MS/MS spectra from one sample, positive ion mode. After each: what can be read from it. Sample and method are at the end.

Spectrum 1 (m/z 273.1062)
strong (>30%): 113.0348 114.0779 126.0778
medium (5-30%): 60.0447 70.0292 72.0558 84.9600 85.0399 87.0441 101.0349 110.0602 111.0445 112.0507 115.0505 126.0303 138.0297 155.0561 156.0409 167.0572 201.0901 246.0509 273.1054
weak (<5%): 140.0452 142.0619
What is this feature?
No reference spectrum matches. No formula scored well. Low-mass fragments fit 167.0572 C6H7N4O2+, 115.0505 C4H7N2O2+, 112.0507 C4H6N3O+, 110.0602 C6H8NO+, 101.0349 C3H5N2O2+, 87.0441 C4H7O2+, 85.0399 C3H5N2O+, 72.0558 C2H6N3+, 70.0292 C3H4NO+, 60.0447 C2H6NO+. Retention 6.0 min.

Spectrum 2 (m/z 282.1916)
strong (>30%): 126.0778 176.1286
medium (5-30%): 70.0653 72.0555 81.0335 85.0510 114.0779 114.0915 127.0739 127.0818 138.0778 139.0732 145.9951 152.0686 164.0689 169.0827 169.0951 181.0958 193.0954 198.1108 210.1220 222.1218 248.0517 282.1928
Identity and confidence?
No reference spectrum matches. No formula scored well. Low-mass fragments fit 138.0778 C5H8N5+, 81.0335 C5H5O+, 72.0555 C2H6N3+, 70.0653 C4H8N+. Commonly read as 70.0653 (proline immonium), though other structures fit. Retention 6.1 min.

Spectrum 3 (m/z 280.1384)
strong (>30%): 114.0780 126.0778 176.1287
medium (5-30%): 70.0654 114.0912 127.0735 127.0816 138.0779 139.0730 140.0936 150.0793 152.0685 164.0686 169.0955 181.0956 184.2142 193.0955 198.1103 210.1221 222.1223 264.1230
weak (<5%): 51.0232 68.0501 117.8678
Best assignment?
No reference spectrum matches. No formula scored well. Low-mass fragments fit 140.0936 C5H10N5+, 138.0779 C5H8N5+, 70.0654 C4H8N+. Commonly read as 70.0654 (proline immonium), though other structures fit. Retention 6.1 min.

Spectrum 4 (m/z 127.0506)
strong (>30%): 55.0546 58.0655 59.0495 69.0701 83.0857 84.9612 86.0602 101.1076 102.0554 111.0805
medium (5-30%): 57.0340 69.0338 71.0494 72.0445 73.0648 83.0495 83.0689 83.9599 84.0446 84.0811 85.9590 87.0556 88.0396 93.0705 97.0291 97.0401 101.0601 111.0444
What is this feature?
Composition C5H7N2O2+; not identified further. This ion alone may not settle the call. Some main peaks are unassigned, so the spectrum may be mixed. Retention 6.1 min.

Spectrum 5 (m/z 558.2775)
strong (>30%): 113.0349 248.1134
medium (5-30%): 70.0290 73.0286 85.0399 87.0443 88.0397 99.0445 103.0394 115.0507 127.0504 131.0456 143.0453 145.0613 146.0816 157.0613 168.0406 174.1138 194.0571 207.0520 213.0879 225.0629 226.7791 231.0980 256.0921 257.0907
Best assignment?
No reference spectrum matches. No formula scored well. Low-mass fragments fit 168.0406 C6H6N3O3+, 157.0613 C6H9N2O3+, 146.0816 C6H12NO3+, 145.0613 C5H9N2O3+, 143.0453 C5H7N2O3+, 127.0504 C5H7N2O2+, 115.0507 C4H7N2O2+, 113.0349 C4H5N2O2+, 103.0394 C4H7O3+, 99.0445 C5H7O2+, 88.0397 C3H6NO2+, 87.0443 C4H7O2+, 85.0399 C3H5N2O+, 73.0286 C3H5O2+, 70.0290 C3H4NO+. Retention 6.3 min.

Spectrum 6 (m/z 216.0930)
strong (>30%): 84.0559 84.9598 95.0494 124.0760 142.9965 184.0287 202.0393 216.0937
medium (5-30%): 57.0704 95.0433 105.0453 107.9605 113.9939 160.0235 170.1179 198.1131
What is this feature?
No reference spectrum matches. No formula scored well. Low-mass fragments fit 170.1179 C9H16NO2+, 84.0559 C3H6N3+. Retention 6.5 min.

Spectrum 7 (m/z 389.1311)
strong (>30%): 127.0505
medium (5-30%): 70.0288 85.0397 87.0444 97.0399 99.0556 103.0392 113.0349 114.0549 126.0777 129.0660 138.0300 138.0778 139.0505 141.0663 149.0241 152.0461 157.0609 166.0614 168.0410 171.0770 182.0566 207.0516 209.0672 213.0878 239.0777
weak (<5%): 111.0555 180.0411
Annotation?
Likely formula C14H20N4O9 ([M+H]+, ion C14H21N4O9+). Estimated probability 0.82. Retention 6.5 min.
Peak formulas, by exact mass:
213.0878 = C9H13N2O4+ (loss of C5H8N2O5)
209.0672 = C8H9N4O3+ (loss of C6H12O6)
207.0516 = C8H7N4O3+ (loss of C6H14O6)
182.0566 = C7H8N3O3+
180.0411 = C7H6N3O3+
171.0770 = C7H11N2O3+
168.0410 = C6H6N3O3+
166.0614 = C7H8N3O2+
157.0609 = C6H9N2O3+
152.0461 = C6H6N3O2+
149.0241 = C8H5O3+
141.0663 = C6H9N2O2+
139.0505 = C6H7N2O2+
138.0300 = C5H4N3O2+
129.0660 = C5H9N2O2+
127.0505 = C5H7N2O2+
114.0549 = C5H8NO2+
113.0349 = C4H5N2O2+
111.0555 = C5H7N2O+
103.0392 = C4H7O3+
99.0556 = C4H7N2O+
97.0399 = C4H5N2O+
87.0444 = C4H7O2+
85.0397 = C3H5N2O+
70.0288 = C3H4NO+

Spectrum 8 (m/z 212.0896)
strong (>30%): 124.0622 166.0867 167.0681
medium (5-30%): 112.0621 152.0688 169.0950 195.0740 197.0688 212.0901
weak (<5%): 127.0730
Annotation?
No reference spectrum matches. No formula scored well. Losses from the precursor: CH3NO to 167.0681, C2H4O2 to 152.0688. Retention 6.7 min.

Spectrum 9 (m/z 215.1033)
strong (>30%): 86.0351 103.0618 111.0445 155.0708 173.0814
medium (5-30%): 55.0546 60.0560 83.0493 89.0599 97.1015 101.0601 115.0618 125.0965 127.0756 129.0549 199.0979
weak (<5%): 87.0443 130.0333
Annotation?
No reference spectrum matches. No formula scored well. Low-mass fragments fit 173.0814 C8H13O4+, 155.0708 C8H11O3+, 129.0549 C6H9O3+, 127.0756 C7H11O2+, 125.0965 C8H13O+, 111.0445 C6H7O2+, 101.0601 C5H9O2+, 97.1015 C7H13+, 89.0599 C4H9O2+, 83.0493 C5H7O+, 55.0546 C4H7+. Retention 7.0 min.

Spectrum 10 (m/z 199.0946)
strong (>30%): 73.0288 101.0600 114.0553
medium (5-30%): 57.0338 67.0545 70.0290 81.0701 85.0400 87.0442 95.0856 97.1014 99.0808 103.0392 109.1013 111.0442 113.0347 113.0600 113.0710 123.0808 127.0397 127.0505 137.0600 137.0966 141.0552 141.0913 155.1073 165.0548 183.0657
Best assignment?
Likely formula C8H16O4 ([M+Na]+, ion C8H16NaO4+). This ion alone may not settle the call. Estimated probability 0.84. Retention 7.5 min.
Peak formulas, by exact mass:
141.0913 = C8H13O2+ (loss of H3NaO2)
123.0808 = C8H11O+ (loss of H5NaO3)
113.0600 = C6H9O2+ (loss of C2H7NaO2)
111.0442 = C6H7O2+ (loss of C2H9NaO2)
103.0392 = C4H7O3+ (loss of C4H9NaO)
101.0600 = C5H9O2+ (loss of C3H7NaO2)
99.0808 = C6H11O+ (loss of C2H5NaO3)
97.1014 = C7H13+ (loss of CH3NaO4)
95.0856 = C7H11+ (loss of CH5NaO4)
87.0442 = C4H7O2+ (loss of C4H9NaO2)
81.0701 = C6H9+ (loss of C2H7NaO4)
73.0288 = C3H5O2+ (loss of C5H11NaO2)
67.0545 = C5H7+ (loss of C3H9NaO4)
57.0338 = C3H5O+ (loss of C5H11NaO3)

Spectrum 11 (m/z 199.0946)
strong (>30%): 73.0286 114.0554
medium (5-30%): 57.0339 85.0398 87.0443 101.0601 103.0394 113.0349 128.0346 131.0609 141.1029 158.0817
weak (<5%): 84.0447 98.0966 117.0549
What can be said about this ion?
Likely formula C8H16O4 ([M+Na]+, ion C8H16NaO4+). This ion alone may not settle the call. Estimated probability 0.84. Retention 7.8 min.
Peak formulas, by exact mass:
117.0549 = C5H9O3+ (loss of C3H7NaO)
103.0394 = C4H7O3+ (loss of C4H9NaO)
101.0601 = C5H9O2+ (loss of C3H7NaO2)
87.0443 = C4H7O2+ (loss of C4H9NaO2)
73.0286 = C3H5O2+ (loss of C5H11NaO2)
57.0339 = C3H5O+ (loss of C5H11NaO3)

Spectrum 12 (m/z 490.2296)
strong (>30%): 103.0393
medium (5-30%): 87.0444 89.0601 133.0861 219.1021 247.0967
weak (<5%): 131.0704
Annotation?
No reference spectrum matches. Tentative formulas, best first: C22H36NO11+ 0.90. The first would be C22H32O11 as [M+NH4]+. Assuming C22H36NO11+: main product ions: 247.0967 C14H15O4+, 219.1021 C13H15O3+, 133.0861 C6H13O3+, 131.0704 C6H11O3+, 103.0393 C4H7O3+, 89.0601 C4H9O2+, 87.0444 C4H7O2+. Retention 7.8 min.

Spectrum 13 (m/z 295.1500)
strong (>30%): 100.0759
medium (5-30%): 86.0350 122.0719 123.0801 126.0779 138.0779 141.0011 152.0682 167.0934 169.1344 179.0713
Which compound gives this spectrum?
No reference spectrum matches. No formula scored well. Low-mass fragments fit 169.1344 C9H17N2O+, 167.0934 C7H11N4O+, 138.0779 C5H8N5+, 122.0719 C6H8N3+, 100.0759 C5H10NO+. Retention 8.1 min.

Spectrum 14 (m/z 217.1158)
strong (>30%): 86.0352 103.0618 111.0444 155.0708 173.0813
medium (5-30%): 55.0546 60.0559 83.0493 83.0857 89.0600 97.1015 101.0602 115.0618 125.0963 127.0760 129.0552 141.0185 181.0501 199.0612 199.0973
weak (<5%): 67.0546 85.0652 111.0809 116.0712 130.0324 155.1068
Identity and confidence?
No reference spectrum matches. No formula scored well. Low-mass fragments fit 89.0600 C4H9O2+. Commonly read as 89.0600 (polyethylene glycol unit), though other structures fit. Retention 8.1 min.

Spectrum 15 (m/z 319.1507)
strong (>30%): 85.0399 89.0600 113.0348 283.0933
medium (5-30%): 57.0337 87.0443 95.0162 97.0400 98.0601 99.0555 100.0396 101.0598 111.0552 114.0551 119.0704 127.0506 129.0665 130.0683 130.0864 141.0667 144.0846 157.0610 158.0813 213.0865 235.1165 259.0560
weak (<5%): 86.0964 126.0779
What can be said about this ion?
Likely formula C13H22N2O7 ([M+H]+, ion C13H23N2O7+). Estimated probability 0.88. Retention 8.1 min.
Peak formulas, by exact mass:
158.0813 = C7H12NO3+ (loss of C6H11NO4)
157.0610 = C6H9N2O3+ (loss of C7H14O4)
141.0667 = C6H9N2O2+ (loss of C7H14O5)
130.0864 = C6H12NO2+ (loss of C7H11NO5)
129.0665 = C5H9N2O2+ (loss of C8H14O5)
127.0506 = C5H7N2O2+ (loss of C8H16O5)
119.0704 = C5H11O3+
114.0551 = C5H8NO2+
113.0348 = C4H5N2O2+
111.0552 = C5H7N2O+
101.0598 = C5H9O2+
100.0396 = C4H6NO2+
99.0555 = C4H7N2O+
98.0601 = C5H8NO+
97.0400 = C4H5N2O+
89.0600 = C4H9O2+
87.0443 = C4H7O2+
86.0964 = C5H12N+
85.0399 = C3H5N2O+
57.0337 = C3H5O+

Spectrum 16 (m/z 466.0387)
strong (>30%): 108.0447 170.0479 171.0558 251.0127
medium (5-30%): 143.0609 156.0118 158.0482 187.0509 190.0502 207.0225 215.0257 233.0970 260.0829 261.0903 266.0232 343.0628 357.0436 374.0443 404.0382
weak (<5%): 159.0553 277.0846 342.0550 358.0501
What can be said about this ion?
Tentatively CC(=O)Nc1ccc(N=Nc2c(S(=O)(=O)O)cc3cc(S(=O)(=O)O)ccc3c2O)cc1 or a related isomer (C18H15N3O8S2, [M+H]+). Class: Naphthalenes. Estimated probability 0.50. Retention 8.3 min.
Peak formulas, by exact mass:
404.0382 = C17H14N3O5S2+ (loss of CH2O3)
374.0443 = C16H12N3O6S+ (loss of C2H4O2S)
358.0501 = C16H12N3O5S+ (loss of C2H4O3S)
343.0628 = C16H13N3O4S+•
342.0550 = C16H12N3O4S+ (loss of C2H4O4S)
266.0232 = C10H8N3O4S+
261.0903 = C16H11N3O+•
260.0829 = C16H10N3O+
233.0970 = C17H13O+
207.0225 = C9H7N2O2S+
190.0502 = C10H8NO3+
187.0509 = C10H7N2O2+
171.0558 = C10H7N2O+
159.0553 = C9H7N2O+
156.0118 = C6H6NO2S+
143.0609 = C9H7N2+
108.0447 = C6H6NO+

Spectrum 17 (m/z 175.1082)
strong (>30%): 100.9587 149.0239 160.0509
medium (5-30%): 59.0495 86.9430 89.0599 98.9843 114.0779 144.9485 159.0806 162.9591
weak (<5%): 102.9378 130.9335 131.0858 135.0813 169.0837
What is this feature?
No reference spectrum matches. No formula scored well. Low-mass fragments fit 89.0599 C4H9O2+, 59.0495 C3H7O+. Retention 8.4 min.

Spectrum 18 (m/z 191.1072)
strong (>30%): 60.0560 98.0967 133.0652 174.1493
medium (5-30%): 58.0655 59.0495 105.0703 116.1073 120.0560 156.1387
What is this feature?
Best ion formula, uncertain: C12H15O2+. This ion alone may not settle the call. Some main peaks are unassigned, so the spectrum may be mixed. Retention 8.4 min.

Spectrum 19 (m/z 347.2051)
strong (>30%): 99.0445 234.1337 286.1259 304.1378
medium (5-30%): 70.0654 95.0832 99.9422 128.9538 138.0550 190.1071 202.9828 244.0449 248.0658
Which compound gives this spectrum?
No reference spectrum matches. No formula scored well. Low-mass fragments fit 138.0550 C7H8NO2+, 99.0445 C5H7O2+, 70.0654 C4H8N+. Retention 8.5 min.

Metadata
Acquired on: Q Exactive
Preparation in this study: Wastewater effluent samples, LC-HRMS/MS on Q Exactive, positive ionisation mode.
Method: positive mode LC-MS/MS Q Exactive
Material: wastewater effluent
Title: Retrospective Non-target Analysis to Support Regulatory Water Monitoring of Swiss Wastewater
